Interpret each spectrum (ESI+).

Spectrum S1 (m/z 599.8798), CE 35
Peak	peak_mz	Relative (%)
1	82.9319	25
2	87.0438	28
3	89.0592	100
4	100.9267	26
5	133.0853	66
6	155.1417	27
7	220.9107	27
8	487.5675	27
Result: Unassigned. The spectrum may be mixed. tR 7.8 min.

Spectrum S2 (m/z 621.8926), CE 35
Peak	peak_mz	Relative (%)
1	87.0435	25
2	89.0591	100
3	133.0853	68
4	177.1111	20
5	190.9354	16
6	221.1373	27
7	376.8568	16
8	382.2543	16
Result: Not annotated. The spectrum may be mixed. tR 7.8 min.

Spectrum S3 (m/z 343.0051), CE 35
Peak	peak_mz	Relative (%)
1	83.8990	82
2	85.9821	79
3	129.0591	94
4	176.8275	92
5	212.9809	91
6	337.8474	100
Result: Likely inorganic or metal-containing ion. tR 8.0 min.

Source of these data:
Species: Homo sapiens
Mass spectrometer: Obitrap ID-X Tribrid
Sample metadata: time: 2-10 days (fresh, pre-placement); material: tibial bone; clinical group: deceased body donor; method: HILIC, positive ESI, metabolomics; decomposition stage: Fresh
Project: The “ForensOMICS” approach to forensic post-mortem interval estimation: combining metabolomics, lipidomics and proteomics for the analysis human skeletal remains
